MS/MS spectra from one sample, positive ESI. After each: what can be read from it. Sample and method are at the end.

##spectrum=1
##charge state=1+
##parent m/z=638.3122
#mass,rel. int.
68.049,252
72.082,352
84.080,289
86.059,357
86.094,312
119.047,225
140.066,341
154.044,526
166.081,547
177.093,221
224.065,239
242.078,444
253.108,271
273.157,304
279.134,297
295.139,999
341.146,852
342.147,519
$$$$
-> Fragments with one fitting formula: 86.059 C4H8NO+, 84.080 C5H10N+. Often a marker: 84.080 (lysine or pipecolate immonium); isomers are possible. It comes off at 107 s.

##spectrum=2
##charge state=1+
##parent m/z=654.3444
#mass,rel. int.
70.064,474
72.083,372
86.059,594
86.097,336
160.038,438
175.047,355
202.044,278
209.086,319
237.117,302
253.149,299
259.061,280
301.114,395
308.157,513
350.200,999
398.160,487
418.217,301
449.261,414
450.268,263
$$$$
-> Ion formula probably C29H48N7O10+. The call may need more than this one scan. Estimated probability 0.57. It comes off at 109 s.
Chance of each structure for C29H47N7O10 [M+H]+: CC(NC(=O)C(CCCCN)NC(=O)C(CCC(=O)O)NC(=O)C1CCC(=O)N1)C(=O)N1CCCC1C(=O)NC(C(=O)O)C(C)C (in silico) 0.10; something else 0.90
Peaks: 70.064 C4H8N+; 86.059 C4H8NO+; 86.097 C5H12N+; 160.038 C9H6NO2+; 202.044 C6H8N3O5+; 253.149 C8H21N4O5+; 398.160 C11H24N7O9+

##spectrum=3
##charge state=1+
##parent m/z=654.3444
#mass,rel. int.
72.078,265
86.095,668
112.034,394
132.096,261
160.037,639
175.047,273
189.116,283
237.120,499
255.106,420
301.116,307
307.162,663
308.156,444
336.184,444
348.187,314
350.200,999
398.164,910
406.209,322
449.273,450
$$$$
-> Ion formula probably C29H48N7O10+. The call may need more than this one scan. Estimated probability 0.61. It comes off at 110 s.
Chance of each structure for C29H47N7O10 [M+H]+: CC(NC(=O)C(CCCCN)NC(=O)C(CCC(=O)O)NC(=O)C1CCC(=O)N1)C(=O)N1CCCC1C(=O)NC(C(=O)O)C(C)C (in silico) 0.10; something else 0.90
Peaks: 86.095 C5H12N+; 308.156 C10H22N5O6+

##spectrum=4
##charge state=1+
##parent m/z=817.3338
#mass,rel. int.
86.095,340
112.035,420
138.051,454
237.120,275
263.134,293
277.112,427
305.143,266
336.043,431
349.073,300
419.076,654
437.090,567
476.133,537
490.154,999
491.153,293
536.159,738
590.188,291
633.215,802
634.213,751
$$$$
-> Fragments with one fitting formula: 86.095 C5H12N+. Often a marker: 86.095 (leucine or isoleucine immonium); isomers are possible. It comes off at 111 s.

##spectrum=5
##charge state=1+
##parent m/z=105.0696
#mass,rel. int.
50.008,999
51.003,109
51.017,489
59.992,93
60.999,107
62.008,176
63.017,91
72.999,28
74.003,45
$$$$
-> The ion is C8H9+. Much of the strong signal is not assigned to this ion. It comes off at 112 s.

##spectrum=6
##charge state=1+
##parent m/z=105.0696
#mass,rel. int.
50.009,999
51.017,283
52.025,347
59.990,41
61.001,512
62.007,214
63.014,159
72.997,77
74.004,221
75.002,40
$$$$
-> The ion is C8H9+. Much of the strong signal is not assigned to this ion. It comes off at 113 s.

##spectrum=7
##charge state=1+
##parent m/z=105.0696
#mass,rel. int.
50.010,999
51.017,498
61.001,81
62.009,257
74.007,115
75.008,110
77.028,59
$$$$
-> The ion is C8H9+. Much of the strong signal is not assigned to this ion. It comes off at 113 s.

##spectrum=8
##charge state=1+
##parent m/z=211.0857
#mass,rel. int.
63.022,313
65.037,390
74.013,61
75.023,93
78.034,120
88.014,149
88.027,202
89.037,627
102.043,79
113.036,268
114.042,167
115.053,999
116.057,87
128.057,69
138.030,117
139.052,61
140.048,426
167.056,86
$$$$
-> Likely formula C13H10N2O ([M+H]+, ion C13H11N2O+). Estimated probability 0.85. It comes off at 114 s.
Peaks: 63.022 C5H3+; 65.037 C5H5+; 78.034 C5H4N+; 89.037 C7H5+; 115.053 C9H7+ loss of C4H4N2O; 140.048 C10H6N+ loss of C3H5NO

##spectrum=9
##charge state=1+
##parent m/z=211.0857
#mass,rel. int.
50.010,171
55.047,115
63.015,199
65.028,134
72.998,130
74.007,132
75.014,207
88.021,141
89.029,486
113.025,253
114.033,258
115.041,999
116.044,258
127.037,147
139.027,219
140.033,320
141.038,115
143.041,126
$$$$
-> Ion formula probably C13H11N2O+. A better scan would help confirm this. Much of the strong signal is not assigned to this ion. It comes off at 115 s.

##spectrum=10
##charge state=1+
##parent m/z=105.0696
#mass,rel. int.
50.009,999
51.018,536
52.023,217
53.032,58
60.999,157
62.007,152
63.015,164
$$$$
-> The ion is C8H9+. Much of the strong signal is not assigned to this ion. It comes off at 115 s.

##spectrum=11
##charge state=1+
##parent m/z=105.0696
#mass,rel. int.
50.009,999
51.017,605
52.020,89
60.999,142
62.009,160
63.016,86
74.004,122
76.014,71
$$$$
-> The ion is C8H9+. Much of the strong signal is not assigned to this ion. It comes off at 115 s.

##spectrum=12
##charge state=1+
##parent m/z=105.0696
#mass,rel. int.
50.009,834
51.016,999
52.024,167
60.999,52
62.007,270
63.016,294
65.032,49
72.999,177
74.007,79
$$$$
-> The ion is C8H9+. Much of the strong signal is not assigned to this ion. It comes off at 116 s.

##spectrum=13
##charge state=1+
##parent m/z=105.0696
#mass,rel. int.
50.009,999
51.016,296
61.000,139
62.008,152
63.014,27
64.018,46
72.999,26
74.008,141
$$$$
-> The ion is C8H9+. Much of the strong signal is not assigned to this ion. It comes off at 116 s.

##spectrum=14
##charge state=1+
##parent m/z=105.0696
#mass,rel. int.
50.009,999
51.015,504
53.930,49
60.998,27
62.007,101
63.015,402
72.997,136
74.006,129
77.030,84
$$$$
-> The ion is C8H9+. Much of the strong signal is not assigned to this ion. It comes off at 117 s.

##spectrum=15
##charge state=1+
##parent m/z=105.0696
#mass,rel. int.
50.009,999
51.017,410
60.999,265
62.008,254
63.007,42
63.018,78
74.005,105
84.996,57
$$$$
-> The ion is C8H9+. Much of the strong signal is not assigned to this ion. It comes off at 117 s.

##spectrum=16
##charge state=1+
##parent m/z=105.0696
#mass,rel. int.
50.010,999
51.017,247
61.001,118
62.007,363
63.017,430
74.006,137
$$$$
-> The ion is C8H9+. Much of the strong signal is not assigned to this ion. It comes off at 117 s.

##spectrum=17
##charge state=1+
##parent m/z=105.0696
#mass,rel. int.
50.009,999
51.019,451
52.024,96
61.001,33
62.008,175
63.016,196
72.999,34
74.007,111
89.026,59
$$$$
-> The ion is C8H9+. Much of the strong signal is not assigned to this ion. It comes off at 118 s.

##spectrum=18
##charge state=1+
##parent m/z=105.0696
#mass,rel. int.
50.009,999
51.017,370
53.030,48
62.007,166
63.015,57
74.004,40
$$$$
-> The ion is C8H9+. Much of the strong signal is not assigned to this ion. It comes off at 119 s.

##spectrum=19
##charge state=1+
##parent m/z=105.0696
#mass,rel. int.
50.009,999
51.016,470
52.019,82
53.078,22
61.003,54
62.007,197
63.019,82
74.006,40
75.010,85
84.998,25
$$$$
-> The ion is C8H9+. Much of the strong signal is not assigned to this ion. It comes off at 121 s.

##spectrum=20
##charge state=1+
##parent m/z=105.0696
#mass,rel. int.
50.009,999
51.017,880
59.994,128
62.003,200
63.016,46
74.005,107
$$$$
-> The ion is C8H9+. Much of the strong signal is not assigned to this ion. It comes off at 121 s.

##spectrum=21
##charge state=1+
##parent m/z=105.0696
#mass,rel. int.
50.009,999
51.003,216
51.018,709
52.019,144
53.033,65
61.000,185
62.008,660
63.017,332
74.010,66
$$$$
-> The ion is C8H9+. Much of the strong signal is not assigned to this ion. It comes off at 121 s.

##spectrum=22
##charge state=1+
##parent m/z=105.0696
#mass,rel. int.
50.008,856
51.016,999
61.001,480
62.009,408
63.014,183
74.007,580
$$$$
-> The ion is C8H9+. Much of the strong signal is not assigned to this ion. It comes off at 122 s.

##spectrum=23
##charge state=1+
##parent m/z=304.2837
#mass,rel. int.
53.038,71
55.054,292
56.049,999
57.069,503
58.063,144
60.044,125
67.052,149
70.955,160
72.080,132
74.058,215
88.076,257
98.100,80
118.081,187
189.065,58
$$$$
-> Likely formula C17H37NO3 ([M+H]+, ion C17H38NO3+). Estimated probability 0.75. It comes off at 124 s.
Chance of each structure for C17H37NO3 [M+H]+: N,N-bis(2-hydroxyethyl)tridecan-1-amine oxide, CCCCCCCCCCCCC[N+]([O-])(CCO)CCO 0.12; CCCCCCCCCCCC[N+]([O-])(CCO)CCCO (in silico) 0.03; something else 0.85
Peaks: 53.038 C4H5+; 55.054 C4H7+; 56.049 C3H6N+; 57.069 C4H9+; 60.044 C2H6NO+; 72.080 C4H10N+; 88.076 C4H10NO+

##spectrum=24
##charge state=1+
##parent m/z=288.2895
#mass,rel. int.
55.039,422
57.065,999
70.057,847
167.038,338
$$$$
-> Ion formula probably C17H38NO2+. Much of the strong signal is not assigned to this ion. It comes off at 124 s.

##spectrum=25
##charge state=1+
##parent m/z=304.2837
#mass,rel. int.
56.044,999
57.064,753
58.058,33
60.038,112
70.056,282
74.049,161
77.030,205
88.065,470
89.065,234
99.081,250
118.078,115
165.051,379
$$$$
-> Ion formula probably C17H38NO3+. This ion alone may not settle the call. Much of the strong signal is not assigned to this ion. It comes off at 125 s.

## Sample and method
Species: Antarctic bacteria
MS platform: Agilent QTOF
Data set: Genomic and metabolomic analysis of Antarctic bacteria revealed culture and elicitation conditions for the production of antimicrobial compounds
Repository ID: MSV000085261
